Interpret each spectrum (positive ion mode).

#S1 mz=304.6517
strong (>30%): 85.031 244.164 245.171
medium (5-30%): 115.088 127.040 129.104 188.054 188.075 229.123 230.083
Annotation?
No annotation. RT 108 s.

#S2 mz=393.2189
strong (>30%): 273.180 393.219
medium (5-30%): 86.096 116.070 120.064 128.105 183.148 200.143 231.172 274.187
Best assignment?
Fragments with one fitting formula: 120.064 C4H10NO3+, 116.070 C5H10NO2+, 86.096 C5H12N+. RT 162 s.

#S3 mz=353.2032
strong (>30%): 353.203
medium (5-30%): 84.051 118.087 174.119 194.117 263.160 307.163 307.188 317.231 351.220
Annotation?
Mass differences fit C2H6O to 307.163. Fragments with one fitting formula: 118.087 C5H12NO2+. RT 254 s.

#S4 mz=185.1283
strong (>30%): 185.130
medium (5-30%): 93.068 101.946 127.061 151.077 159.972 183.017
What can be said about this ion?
Tentative composition C9H17N2O2+. RT 291 s.

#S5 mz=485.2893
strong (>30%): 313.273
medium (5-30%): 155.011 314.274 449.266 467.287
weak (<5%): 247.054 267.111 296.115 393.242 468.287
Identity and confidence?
Likely the lipid LPG 16:0 (C22H45O9P, [M+H]+). RT 359 s.
Fragment ions: 313.273 C19H37O3+; 449.266 C22H42O7P+

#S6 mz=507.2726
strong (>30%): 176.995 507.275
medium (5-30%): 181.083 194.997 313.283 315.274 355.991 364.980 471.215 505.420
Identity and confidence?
Tentative composition C22H45NaO9P+. This ion alone may not settle the call. RT 360 s.

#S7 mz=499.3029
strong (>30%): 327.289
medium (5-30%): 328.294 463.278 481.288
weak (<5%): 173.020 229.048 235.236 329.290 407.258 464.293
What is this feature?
Tentatively the lipid LPG 17:0 (C23H47O9P, [M+H]+). RT 374 s.
Fragment ions: 327.289 C20H39O3+; 463.278 C23H44O7P+; 481.288 C23H46O8P+

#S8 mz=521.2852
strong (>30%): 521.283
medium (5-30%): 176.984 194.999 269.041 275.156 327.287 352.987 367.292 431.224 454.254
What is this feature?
Tentative composition C23H47NaO9P+. This ion alone may not settle the call. RT 377 s.

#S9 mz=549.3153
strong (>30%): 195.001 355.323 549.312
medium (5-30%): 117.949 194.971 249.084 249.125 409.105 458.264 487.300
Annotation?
Tentatively the lipid LPG 19:0 (C25H51O9P, [M+Na]+). This ion alone may not settle the call. RT 422 s.
Fragment ions: 355.323 C22H43O3+; 487.300 C22H48O9P+; 549.312 C25H51NaO9P+ precursor

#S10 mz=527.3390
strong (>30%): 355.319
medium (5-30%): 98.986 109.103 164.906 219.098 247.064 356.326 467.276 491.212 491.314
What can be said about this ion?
Tentatively the lipid LPG 19:0 (C25H51O9P, [M+H]+). A better scan would help confirm this. RT 424 s.
Fragment ions: 355.319 C22H43O3+; 467.276 C22H44O8P+; 491.314 C25H48O7P+

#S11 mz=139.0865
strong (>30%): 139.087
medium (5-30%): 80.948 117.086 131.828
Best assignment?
Tentative composition C7H11N2O+. RT 518 s.

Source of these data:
Source: Staphylococcus pettenkoferi
Mass spectrometer: maXis
Extract: methanol
Material: bacterial culture supernatant extract
Setting: healthy human skin isolate
Medium: Tryptic Soy Broth
Data set: Staphylococcus healthy skin isolates
